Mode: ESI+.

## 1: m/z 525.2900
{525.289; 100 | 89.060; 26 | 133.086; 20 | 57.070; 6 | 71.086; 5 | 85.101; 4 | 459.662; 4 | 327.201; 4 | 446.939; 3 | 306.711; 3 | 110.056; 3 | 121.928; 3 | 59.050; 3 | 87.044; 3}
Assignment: Likely undecaethylene glycol, OCCOCCOCCOCCOCCOCCOCCOCCOCCOCCOCCO (C22H46O12, [M+Na]+). Likely class: Organooxygen compounds. Another ion of the same compound would help confirm this. RT = 6.4 min.
Peak assignments: 57.070 C4H9+; 59.050 C3H7O+; 71.086 C5H11+; 85.101 C6H13+; 87.044 C4H7O2+; 89.060 C4H9O2+ from *CCOCCO; 327.201 C14H31O8+ from *OCCOCCOCCOCCOCCOCCOCCO; 525.289 C22H46NaO12+ precursor

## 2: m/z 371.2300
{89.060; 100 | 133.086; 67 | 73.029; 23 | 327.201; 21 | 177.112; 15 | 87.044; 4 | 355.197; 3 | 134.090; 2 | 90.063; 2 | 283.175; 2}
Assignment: Tentatively Octaethylene glycol, OCCOCCOCCOCCOCCOCCOCCOCCO (C16H34O9, [M+H]+). RT = 6.6 min.
Candidates for C16H34O9 [M+H]+, with the chance of each: Octaethylene glycol, OCCOCCOCCOCCOCCOCCOCCOCCO (0.66); none of these (0.34)
Peak assignments: 73.029 C3H5O2+; 87.044 C4H7O2+; 89.060 C4H9O2+; 327.201 C14H31O8+

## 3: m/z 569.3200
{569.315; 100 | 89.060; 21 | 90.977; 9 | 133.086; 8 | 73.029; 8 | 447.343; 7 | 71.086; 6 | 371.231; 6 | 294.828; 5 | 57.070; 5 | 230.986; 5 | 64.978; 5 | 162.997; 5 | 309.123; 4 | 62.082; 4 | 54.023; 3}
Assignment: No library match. Formula: undetermined. Small ions: 89.060 C4H9O2+, 73.029 C3H5O2+, 71.086 C5H11+, 57.070 C4H9+. Possible markers: 89.060 (polyethylene glycol unit). RT = 6.8 min

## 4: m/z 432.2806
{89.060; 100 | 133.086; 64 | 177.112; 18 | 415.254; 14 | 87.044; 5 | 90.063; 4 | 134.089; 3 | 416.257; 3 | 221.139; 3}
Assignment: Likely Nonaethylene glycol, OCCOCCOCCOCCOCCOCCOCCOCCOCCO (C18H38O10, [M+NH4]+). RT = 6.3 min.
Candidates for C18H38O10 [M+NH4]+, with the chance of each: Nonaethylene glycol, OCCOCCOCCOCCOCCOCCOCCOCCOCCO (0.88); none of these (0.12)
Peak assignments: 87.044 C4H7O2+; 89.060 C4H9O2+ from *CCOCCO; 415.254 C18H39O10+

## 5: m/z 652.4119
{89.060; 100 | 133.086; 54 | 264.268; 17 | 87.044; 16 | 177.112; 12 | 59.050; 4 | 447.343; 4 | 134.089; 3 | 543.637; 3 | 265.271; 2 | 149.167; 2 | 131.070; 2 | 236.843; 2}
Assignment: Likely HO-PEG14-OH, OCCOCCOCCOCCOCCOCCOCCOCCOCCOCCOCCOCCOCCOCCO (C28H58O15, [M+NH4]+). Likely class: Organooxygen compounds. RT = 6.8 min.
Candidates for C28H58O15 [M+NH4]+, with the chance of each: HO-PEG14-OH, OCCOCCOCCOCCOCCOCCOCCOCCOCCOCCOCCOCCOCCOCCO (0.84); none of these (0.16)
Peak assignments: 59.050 C3H7O+; 87.044 C4H7O2+; 89.060 C4H9O2+ from *CCOCCO; 264.268 C18H34N+

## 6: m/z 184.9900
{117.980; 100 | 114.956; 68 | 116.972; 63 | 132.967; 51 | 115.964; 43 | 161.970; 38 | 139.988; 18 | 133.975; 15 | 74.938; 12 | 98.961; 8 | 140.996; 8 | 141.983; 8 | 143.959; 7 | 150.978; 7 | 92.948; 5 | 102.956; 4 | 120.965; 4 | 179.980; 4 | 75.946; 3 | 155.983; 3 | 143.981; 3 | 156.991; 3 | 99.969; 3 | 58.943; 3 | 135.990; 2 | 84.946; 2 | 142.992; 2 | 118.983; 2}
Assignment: Likely inorganic or metal-containing ion. RT = 6.3 min

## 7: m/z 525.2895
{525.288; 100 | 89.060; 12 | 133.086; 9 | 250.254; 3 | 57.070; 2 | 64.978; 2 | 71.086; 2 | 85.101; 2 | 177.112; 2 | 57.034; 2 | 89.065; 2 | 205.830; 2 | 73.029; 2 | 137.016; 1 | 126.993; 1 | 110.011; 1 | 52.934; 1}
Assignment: Tentatively undecaethylene glycol, OCCOCCOCCOCCOCCOCCOCCOCCOCCOCCOCCO (C22H46O12, [M+Na]+). RT = 6.7 min.
Candidates for C22H46O12 [M+Na]+, with the chance of each: undecaethylene glycol, OCCOCCOCCOCCOCCOCCOCCOCCOCCOCCOCCO (0.52); none of these (0.48)
Peak assignments: 57.034 C3H5O+; 57.070 C4H9+; 71.086 C5H11+; 73.029 C3H5O2+; 85.101 C6H13+; 89.060 C4H9O2+; 525.288 C22H46NaO12+ precursor

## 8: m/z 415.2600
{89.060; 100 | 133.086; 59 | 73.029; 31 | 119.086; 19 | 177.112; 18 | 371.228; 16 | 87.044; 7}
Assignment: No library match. Ranked ion formulas (unconfirmed): C22H40O5P+ (80% of fragment height). If right, neutral C22H39O5P, [M+H]+. Under C22H40O5P+: peaks explained: 119.086 C9H11+, 87.044 C4H7O2+, 73.029 C3H5O2+. RT = 6.5 min

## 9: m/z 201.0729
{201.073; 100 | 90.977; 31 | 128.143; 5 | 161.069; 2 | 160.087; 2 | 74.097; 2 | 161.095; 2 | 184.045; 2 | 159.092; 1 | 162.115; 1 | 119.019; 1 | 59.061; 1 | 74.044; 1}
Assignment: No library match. Formula: undetermined. RT = 6.6 min

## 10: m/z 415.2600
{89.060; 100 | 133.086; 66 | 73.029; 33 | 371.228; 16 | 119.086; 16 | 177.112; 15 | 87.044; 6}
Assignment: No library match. Ranked ion formulas (unconfirmed): C22H40O5P+ (76% of fragment height). If right, neutral C22H39O5P, [M+H]+. Under C22H40O5P+: peaks explained: 119.086 C9H11+, 87.044 C4H7O2+, 73.029 C3H5O2+. RT = 6.6 min

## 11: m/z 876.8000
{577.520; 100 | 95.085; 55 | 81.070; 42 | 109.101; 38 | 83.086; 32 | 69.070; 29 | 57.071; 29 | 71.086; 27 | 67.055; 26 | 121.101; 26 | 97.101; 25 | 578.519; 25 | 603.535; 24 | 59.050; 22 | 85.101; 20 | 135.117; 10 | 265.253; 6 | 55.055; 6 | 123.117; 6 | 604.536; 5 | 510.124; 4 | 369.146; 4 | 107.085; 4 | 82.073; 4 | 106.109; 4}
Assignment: Tentative composition C55H106NO6+. Another ion of the same compound would help confirm this. RT = 6.7 min.
Peak assignments: 55.055 C4H7+; 57.071 C4H9+; 59.050 C3H7O+; 67.055 C5H7+; 69.070 C5H9+; 71.086 C5H11+; 81.070 C6H9+; 83.086 C6H11+; 85.101 C6H13+; 95.085 C7H11+; 97.101 C7H13+; 107.085 C8H11+; 109.101 C8H13+; 121.101 C9H13+; 123.117 C9H15+; 135.117 C10H15+; 265.253 C18H33O+; 577.520 C37H69O4+; 578.519 C36H68NO4+; 603.535 C39H71O4+

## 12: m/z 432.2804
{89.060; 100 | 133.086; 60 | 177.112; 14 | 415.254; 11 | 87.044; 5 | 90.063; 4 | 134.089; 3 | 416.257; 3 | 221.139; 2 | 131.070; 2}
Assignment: Likely Nonaethylene glycol, OCCOCCOCCOCCOCCOCCOCCOCCOCCO (C18H38O10, [M+NH4]+). RT = 6.7 min.
Candidates for C18H38O10 [M+NH4]+, with the chance of each: Nonaethylene glycol, OCCOCCOCCOCCOCCOCCOCCOCCOCCO (0.88); none of these (0.12)
Peak assignments: 87.044 C4H7O2+; 89.060 C4H9O2+ from *CCOCCO; 415.254 C18H39O10+

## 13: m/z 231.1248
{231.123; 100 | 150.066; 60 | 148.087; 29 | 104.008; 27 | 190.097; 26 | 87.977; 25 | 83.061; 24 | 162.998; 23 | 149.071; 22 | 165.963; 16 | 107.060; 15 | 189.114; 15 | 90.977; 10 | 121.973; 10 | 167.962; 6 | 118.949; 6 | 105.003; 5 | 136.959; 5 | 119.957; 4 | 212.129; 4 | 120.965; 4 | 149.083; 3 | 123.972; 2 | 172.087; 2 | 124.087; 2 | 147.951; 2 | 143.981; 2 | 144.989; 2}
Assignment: Tentative composition C12H15N4O+. RT = 6.6 min.
Peak assignments: 83.061 C4H7N2+; 107.060 C6H7N2+; 148.087 C8H10N3+; 149.071 C8H9N2O+; 149.083 C7H9N4+; 150.066 C7H8N3O+; 189.114 C10H13N4+; 190.097 C10H12N3O+; 231.123 C12H15N4O+ precursor

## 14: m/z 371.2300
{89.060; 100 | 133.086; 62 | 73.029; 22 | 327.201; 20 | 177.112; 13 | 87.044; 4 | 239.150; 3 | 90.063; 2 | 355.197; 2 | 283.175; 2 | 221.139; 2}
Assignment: Tentatively Octaethylene glycol, OCCOCCOCCOCCOCCOCCOCCOCCO (C16H34O9, [M+H]+). RT = 6.4 min.
Candidates for C16H34O9 [M+H]+, with the chance of each: Octaethylene glycol, OCCOCCOCCOCCOCCOCCOCCOCCO (0.66); none of these (0.34)
Peak assignments: 73.029 C3H5O2+; 87.044 C4H7O2+; 89.060 C4H9O2+; 327.201 C14H31O8+

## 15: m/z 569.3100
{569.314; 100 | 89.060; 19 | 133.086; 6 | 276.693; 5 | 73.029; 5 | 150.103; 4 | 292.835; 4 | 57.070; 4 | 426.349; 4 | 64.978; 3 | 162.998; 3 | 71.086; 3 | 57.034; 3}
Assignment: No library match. Formula: undetermined. Small ions: 89.060 C4H9O2+, 73.029 C3H5O2+, 71.086 C5H11+, 57.070 C4H9+, 57.034 C3H5O+. Possible markers: 89.060 (polyethylene glycol unit). RT = 6.6 min

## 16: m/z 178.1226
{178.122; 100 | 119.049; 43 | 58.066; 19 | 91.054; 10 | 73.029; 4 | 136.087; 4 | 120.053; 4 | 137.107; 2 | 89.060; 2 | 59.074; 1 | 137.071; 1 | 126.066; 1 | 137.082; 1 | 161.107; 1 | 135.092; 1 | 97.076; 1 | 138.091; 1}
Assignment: Composition C11H16NO+; not identified further. A better scan would help confirm this. RT = 6.6 min.
Candidates for C11H16NO [M]+, with the chance of each: (2-formylphenyl)methyl-trimethylazanium, C[N+](C)(C)Cc1ccccc1C=O (0.07); (3-formylphenyl)methyl-trimethylazanium, C[N+](C)(C)Cc1cccc(C=O)c1 (0.04); none of these (0.89)
Peak assignments: 58.066 C3H8N+; 91.054 C7H7+; 119.049 C8H7O+; 178.122 C11H16NO+ precursor

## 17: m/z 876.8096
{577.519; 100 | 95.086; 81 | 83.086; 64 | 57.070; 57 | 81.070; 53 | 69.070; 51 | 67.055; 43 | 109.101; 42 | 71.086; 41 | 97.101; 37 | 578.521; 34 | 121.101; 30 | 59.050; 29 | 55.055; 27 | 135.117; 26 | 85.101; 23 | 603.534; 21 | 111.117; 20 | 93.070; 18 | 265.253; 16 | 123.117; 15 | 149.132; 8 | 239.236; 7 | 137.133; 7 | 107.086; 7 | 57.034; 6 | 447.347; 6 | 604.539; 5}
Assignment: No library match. Formula: undetermined. Small ions: 149.132 C11H17+, 137.133 C10H17+, 135.117 C10H15+, 123.117 C9H15+, 121.101 C9H13+, 111.117 C8H15+, 109.101 C8H13+, 107.086 C8H11+, 97.101 C7H13+, 95.086 C7H11+, 93.070 C7H9+, 85.101 C6H13+, 83.086 C6H11+, 81.070 C6H9+, 71.086 C5H11+, 69.070 C5H9+, 67.055 C5H7+, 59.050 C3H7O+, 57.070 C4H9+, 57.034 C3H5O+, 55.055 C4H7+. RT = 6.4 min

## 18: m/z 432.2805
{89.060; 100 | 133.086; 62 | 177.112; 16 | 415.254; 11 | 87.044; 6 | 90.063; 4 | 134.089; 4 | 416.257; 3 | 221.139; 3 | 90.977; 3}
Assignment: Likely Nonaethylene glycol, OCCOCCOCCOCCOCCOCCOCCOCCOCCO (C18H38O10, [M+NH4]+). Likely class: Organooxygen compounds. RT = 6.9 min.
Candidates for C18H38O10 [M+NH4]+, with the chance of each: Nonaethylene glycol, OCCOCCOCCOCCOCCOCCOCCOCCOCCO (0.88); none of these (0.12)
Peak assignments: 87.044 C4H7O2+; 89.060 C4H9O2+ from *CCOCCO; 415.254 C18H39O10+

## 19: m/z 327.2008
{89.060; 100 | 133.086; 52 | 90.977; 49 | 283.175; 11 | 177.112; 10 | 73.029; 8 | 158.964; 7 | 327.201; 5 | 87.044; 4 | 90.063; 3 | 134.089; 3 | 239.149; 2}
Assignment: [M+H]+ of C14H30O8; probably heptaethylene glycol, OCCOCCOCCOCCOCCOCCOCCO or a near isomer. Likely class: Organooxygen compounds. RT = 6.8 min.
Candidates for C14H30O8 [M+H]+, with the chance of each: heptaethylene glycol, OCCOCCOCCOCCOCCOCCOCCO (0.44); none of these (0.56)
Peak assignments: 73.029 C3H5O2+; 89.060 C4H9O2+; 283.175 C12H27O7+; 327.201 C14H31O8+ precursor

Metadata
Organism: Homo sapiens
Mass spectrometer: Q Exactive
Material: feces
Extract: ethanol-water (9:1)
Method: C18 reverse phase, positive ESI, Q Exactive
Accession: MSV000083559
